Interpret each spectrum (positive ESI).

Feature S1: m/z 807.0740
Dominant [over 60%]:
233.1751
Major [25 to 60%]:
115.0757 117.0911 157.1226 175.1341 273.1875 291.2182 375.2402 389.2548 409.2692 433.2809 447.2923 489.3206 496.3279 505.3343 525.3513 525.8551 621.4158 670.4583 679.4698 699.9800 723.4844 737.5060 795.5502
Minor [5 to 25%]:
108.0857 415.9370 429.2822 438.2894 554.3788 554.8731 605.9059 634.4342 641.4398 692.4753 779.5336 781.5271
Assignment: Low-mass fragments fit 117.0911 C6H13O2+, 115.0757 C6H11O2+. tR 604 s.

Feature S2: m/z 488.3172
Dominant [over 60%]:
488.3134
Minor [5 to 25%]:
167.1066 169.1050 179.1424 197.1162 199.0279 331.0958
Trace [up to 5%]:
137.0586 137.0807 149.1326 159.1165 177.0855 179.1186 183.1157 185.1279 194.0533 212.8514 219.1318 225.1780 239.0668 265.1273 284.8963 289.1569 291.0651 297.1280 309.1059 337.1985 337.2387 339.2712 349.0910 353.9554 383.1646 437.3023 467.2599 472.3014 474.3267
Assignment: Ion formula C27H47NNaO3S+; adduct and structure open. Another ion of the same compound would help confirm this. tR 372 s.

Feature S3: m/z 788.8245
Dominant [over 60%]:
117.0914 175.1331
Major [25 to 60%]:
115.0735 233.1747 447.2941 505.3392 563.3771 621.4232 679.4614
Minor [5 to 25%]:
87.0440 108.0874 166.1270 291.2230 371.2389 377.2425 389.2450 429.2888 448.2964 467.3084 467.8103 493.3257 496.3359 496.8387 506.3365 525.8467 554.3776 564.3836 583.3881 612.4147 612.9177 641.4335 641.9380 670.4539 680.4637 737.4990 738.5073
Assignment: Low-mass fragments fit 87.0440 C4H7O2+. tR 590 s.

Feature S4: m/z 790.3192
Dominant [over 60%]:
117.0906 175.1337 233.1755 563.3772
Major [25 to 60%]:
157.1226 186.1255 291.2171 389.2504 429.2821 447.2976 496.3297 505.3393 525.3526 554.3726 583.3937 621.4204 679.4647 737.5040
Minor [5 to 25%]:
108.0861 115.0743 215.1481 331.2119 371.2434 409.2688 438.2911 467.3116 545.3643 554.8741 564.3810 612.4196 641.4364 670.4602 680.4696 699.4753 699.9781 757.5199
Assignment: Low-mass fragments fit 117.0906 C6H13O2+. tR 612 s.

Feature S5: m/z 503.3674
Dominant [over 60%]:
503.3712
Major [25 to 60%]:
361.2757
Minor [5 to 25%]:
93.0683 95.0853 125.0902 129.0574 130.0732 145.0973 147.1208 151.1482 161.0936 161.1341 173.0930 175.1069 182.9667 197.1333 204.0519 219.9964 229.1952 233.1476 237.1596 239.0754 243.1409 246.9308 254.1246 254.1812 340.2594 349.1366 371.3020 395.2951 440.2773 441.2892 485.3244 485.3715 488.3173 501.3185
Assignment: Low-mass fragments fit 151.1482 C11H19+, 145.0973 C6H13N2O2+, 95.0853 C7H11+. tR 370 s.

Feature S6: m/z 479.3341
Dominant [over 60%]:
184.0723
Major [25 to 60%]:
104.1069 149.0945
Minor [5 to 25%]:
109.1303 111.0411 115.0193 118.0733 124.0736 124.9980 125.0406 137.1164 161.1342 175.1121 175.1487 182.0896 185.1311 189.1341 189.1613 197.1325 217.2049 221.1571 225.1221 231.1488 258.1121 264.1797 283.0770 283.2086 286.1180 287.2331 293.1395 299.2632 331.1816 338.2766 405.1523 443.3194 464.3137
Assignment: Low-mass fragments fit 104.1069 C5H14NO+. tR 374 s.

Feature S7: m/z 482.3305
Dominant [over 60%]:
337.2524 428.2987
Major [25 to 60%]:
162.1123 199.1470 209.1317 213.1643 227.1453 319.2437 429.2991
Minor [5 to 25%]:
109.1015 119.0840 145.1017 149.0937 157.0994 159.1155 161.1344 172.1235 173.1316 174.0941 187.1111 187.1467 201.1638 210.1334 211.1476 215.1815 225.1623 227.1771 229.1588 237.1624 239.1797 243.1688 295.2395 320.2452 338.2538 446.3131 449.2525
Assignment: [M+H]+ of C27H47NO4S; best candidate, uncertain: CSCCNC(=O)CCC(C)C1CCC2C3C(O)CC4CC(O)CCC4(C)C3CC(O)C12C. Likely class: Steroids and steroid derivatives. (p = 0.50). tR 324 s.
Structure candidates for C27H47NO4S [M+H]+, most likely first: CSCCNC(=O)CCC(C)C1CCC2C3C(O)CC4CC(O)CCC4(C)C3CC(O)C12C: 0.50; CSCCNC(=O)CCC(C)C1CCC2C3C(O)C(O)C4CC(O)CCC4(C)C3CCC12C: 0.09; other: 0.41
Fragment ions: 428.2987 = C27H42NOS+ (3 H2O lost); 337.2524 = C24H33O+; 319.2437 = C21H35S+; 239.1797 = C18H23+; 237.1624 = C18H21+; 229.1588 = C16H21O+; 227.1453 = C13H23OS+; 225.1623 = C17H21+; 215.1815 = C13H27S+; 211.1476 = C16H19+; 209.1317 = C16H17+; 201.1638 = C15H21+; 199.1470 = C15H19+; 187.1111 = C13H15O+; 174.0941 = C8H16NOS+; 173.1316 = C13H17+; 162.1123 = C7H16NO3+; 159.1155 = C12H15+; 145.1017 = C11H13+; 109.1015 = C8H13+

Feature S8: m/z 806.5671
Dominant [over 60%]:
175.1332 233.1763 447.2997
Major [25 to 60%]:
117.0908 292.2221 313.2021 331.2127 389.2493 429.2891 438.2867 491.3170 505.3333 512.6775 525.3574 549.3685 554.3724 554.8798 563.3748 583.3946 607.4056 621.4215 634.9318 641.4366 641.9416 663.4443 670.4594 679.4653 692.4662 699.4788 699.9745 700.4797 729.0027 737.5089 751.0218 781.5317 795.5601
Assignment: Tentative composition C46H81NO8P+. A better scan would help confirm this. tR 594 s.

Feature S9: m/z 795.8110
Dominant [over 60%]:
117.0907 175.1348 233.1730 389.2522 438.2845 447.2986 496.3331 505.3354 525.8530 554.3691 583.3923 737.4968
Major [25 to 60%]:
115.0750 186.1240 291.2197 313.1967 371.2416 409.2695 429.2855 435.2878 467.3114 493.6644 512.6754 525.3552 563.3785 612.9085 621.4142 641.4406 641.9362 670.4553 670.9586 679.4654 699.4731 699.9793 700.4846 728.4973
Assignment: Low-mass fragments fit 117.0907 C6H13O2+, 115.0750 C6H11O2+. tR 581 s.

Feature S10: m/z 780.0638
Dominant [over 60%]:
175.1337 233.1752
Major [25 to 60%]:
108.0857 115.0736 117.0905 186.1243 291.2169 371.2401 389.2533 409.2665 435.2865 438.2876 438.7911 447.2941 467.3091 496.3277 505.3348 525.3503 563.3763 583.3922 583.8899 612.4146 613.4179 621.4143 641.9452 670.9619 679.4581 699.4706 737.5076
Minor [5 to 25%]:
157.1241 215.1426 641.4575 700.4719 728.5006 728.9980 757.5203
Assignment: Low-mass fragments fit 117.0905 C6H13O2+. tR 596 s.

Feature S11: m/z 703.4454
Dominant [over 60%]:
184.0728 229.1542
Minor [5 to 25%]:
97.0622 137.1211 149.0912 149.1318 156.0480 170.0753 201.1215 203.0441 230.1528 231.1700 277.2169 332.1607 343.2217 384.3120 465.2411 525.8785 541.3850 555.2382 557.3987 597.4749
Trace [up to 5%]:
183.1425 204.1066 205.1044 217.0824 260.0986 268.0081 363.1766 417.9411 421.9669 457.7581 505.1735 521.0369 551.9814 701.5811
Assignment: Low-mass fragments fit 149.1318 C11H17+, 149.0912 C5H13N2O3+. tR 455 s.

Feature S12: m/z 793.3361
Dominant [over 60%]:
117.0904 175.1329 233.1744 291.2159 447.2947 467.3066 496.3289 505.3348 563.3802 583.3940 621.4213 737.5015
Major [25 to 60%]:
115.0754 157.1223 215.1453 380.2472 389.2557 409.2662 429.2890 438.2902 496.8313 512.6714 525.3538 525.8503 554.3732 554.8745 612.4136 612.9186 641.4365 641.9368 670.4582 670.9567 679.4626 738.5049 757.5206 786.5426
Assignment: Low-mass fragments fit 157.1223 C9H17O2+, 117.0904 C6H13O2+, 115.0754 C6H11O2+. tR 583 s.

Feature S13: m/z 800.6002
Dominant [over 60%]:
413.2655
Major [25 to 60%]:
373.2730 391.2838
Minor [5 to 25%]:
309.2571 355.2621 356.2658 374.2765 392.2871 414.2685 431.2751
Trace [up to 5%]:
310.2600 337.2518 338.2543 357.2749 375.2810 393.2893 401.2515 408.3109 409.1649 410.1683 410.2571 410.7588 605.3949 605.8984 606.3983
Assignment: Tentative composition C44H78N7O6+. Another ion of the same compound would help confirm this. (p = 0.61). tR 339 s.
Fragment ions: 431.2751 = C22H35N6O3+; 413.2655 = C22H33N6O2+; 373.2730 = C24H37O3+; 355.2621 = C24H35O2+; 309.2571 = C23H33+

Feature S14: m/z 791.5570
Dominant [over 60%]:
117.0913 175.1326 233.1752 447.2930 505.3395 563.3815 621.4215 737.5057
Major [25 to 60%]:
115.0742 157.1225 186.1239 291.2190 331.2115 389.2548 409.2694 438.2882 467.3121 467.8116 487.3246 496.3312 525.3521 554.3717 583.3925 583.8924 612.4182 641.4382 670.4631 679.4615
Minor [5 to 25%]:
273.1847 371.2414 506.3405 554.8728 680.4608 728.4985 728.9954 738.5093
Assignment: Low-mass fragments fit 157.1225 C9H17O2+, 117.0913 C6H13O2+. tR 592 s.

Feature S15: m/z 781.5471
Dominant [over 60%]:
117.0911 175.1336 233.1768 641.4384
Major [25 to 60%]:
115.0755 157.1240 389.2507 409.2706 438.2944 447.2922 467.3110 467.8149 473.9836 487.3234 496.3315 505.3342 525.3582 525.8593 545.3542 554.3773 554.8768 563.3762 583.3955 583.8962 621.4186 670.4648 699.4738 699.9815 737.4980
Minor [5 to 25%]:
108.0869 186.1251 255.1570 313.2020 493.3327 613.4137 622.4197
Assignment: Low-mass fragments fit 117.0911 C6H13O2+, 115.0755 C6H11O2+. tR 600 s.

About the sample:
Species: Mus musculus
MS platform: impact
This injection: method: C18 RP-UHPLC, Bruker Maxis Impact, positive ESI; material: caecum tissue; health: healthy; extract: methanol-water (1:1)
Project: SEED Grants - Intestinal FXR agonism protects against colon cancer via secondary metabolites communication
Tags: SEED Grants, Mouse, GNPS, Metabolomics
Accession: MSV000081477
